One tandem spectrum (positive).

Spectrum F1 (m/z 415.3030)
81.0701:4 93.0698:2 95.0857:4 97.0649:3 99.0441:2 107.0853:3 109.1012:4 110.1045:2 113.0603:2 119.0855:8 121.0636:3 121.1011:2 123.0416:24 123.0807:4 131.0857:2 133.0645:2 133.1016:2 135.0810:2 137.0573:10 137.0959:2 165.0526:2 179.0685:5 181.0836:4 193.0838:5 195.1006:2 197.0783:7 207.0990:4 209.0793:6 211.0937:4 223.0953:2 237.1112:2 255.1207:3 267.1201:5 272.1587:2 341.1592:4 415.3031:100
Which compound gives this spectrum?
[M+Na]+ of C21H44O6; a weak lead is 2-[2-[2-[2-(2-undecoxyethoxy)ethoxy]ethoxy]ethoxy]ethanol, CCCCCCCCCCCOCCOCCOCCOCCOCCO or something close to it. This ion alone may not settle the call. Elutes at 641 s.
Fragment ions: 81.0701 C6H9+; 93.0698 C7H9+; 95.0857 C7H11+; 97.0649 C6H9O+; 99.0441 C5H7O2+; 107.0853 C8H11+; 109.1012 C8H13+; 113.0603 C6H9O2+; 119.0855 C9H11+; 121.1011 C9H13+; 131.0857 C10H11+; 133.0645 C9H9O+; 133.1016 C10H13+; 135.0810 C9H11O+; 137.0959 C9H13O+; 415.3031 C21H44NaO6+ precursor

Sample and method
Source given for the study: environmental samples
Instrument: Q Exactive
Study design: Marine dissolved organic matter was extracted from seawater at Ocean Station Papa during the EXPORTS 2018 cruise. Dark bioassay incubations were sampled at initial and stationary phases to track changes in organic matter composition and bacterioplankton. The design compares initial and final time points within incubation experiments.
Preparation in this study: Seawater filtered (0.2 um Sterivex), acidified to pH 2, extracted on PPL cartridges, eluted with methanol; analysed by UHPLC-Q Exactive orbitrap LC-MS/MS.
Run details: material: seawater dissolved organic matter extract; extract: PPL solid-phase extraction, methanol eluate
Study: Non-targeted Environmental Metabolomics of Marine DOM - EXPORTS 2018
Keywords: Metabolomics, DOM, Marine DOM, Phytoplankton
